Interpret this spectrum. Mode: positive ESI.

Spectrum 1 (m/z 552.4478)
STRONG | 81.0702 [C6H9+], 83.0857 [C6H11+], 85.1014 [C6H13+], 87.0443 [C4H7O2+], 89.0599, 95.0857 [C7H11+], 97.1014 [C7H13+], 109.1012 [C8H13+], 117.0549 [C5H9O3+], 117.0911 [C6H13O2+], 121.1016 [C9H13+], 133.0862, 262.2536 [C18H32N+]
WEAK | 76.0396, 79.0545 [C6H7+], 90.0554, 93.0702 [C7H9+], 101.0600 [C5H9O2+], 103.0392 [C4H7O3+], 103.0755 [C5H11O2+], 105.0701 [C8H9+], 107.0860 [C8H11+], 111.1171 [C8H15+], 119.0856 [C9H11+], 123.1169 [C9H15+], 131.0702 [C6H11O3+], 131.1068 [C7H15O2+], 133.1008, 135.1171 [C10H15+], 145.1016 [C11H13+], 147.1172 [C11H15+], 159.1017 [C8H15O3+], 177.1125, 189.1125 [C9H17O4+], 197.1538 [C12H21O2+], 203.1279 [C10H19O4+]
Result: Composition C29H62NO8+; not identified further. A better scan would help confirm this. Retention 11.8 min.

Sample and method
Source given for the study: environmental samples
MS platform: Q Exactive
Study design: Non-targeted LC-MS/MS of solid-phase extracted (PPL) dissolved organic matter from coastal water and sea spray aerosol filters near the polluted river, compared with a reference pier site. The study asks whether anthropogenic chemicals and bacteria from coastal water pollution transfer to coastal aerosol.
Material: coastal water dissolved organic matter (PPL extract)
Dataset: IB Spray-Bio-DOM 2019 - Non-targted Metabolomics from Seaspray-Aerosol and River and Ocean DOM
Accession: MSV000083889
